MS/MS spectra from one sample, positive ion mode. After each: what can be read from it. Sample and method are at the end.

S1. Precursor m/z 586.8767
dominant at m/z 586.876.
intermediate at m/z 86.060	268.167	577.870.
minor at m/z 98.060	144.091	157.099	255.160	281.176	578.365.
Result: Fragments with one fitting formula: 98.060 C5H8NO+, 86.060 C4H8NO+. CE 30.

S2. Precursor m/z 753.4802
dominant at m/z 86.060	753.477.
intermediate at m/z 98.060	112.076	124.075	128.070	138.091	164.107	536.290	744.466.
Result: Fragments with one fitting formula: 112.076 C6H10NO+, 98.060 C5H8NO+, 86.060 C4H8NO+. CE 30.

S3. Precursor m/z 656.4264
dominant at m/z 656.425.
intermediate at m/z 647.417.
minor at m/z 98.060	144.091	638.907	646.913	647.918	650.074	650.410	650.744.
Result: Fragments with one fitting formula: 98.060 C5H8NO+. CE 30.

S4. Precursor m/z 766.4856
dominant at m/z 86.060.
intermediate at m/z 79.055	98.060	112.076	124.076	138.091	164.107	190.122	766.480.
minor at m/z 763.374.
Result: Fragments with one fitting formula: 124.076 C7H10NO+, 112.076 C6H10NO+, 98.060 C5H8NO+, 86.060 C4H8NO+. CE 30.

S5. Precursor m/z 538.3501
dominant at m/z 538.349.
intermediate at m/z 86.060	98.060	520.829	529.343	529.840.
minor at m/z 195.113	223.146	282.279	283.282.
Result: Fragments with one fitting formula: 98.060 C5H8NO+, 86.060 C4H8NO+. CE 30.

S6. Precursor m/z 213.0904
dominant at m/z 88.076 [C4H10NO+]	152.037	213.090 [C6H17N2O4S+ precursor].
intermediate at m/z 70.066 [C4H8N+].
Result: Likely 2-[2-(2-hydroxyethylamino)ethylamino]ethanesulfonic acid, O=S(=O)(O)CCNCCNCCO (C6H16N2O4S, [M+H]+). Likely class: Organic sulfonic acids and derivatives. Confidence 0.74. CE 30.
Possible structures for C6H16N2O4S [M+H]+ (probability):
  2-[2-(2-hydroxyethylamino)ethylamino]ethanesulfonic acid, O=S(=O)(O)CCNCCNCCO, p=0.74
  something else, p=0.26

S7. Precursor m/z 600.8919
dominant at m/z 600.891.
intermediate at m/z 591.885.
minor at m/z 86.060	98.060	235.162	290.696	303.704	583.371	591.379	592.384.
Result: Fragments with one fitting formula: 98.060 C5H8NO+, 86.060 C4H8NO+. CE 30.

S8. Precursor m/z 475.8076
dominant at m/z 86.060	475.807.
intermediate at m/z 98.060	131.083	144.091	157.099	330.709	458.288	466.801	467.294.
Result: Fragments with one fitting formula: 98.060 C5H8NO+, 86.060 C4H8NO+. CE 30.

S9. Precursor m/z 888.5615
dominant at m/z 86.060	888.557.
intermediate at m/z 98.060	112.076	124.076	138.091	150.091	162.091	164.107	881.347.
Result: Fragments with one fitting formula: 98.060 C5H8NO+, 86.060 C4H8NO+. CE 30.
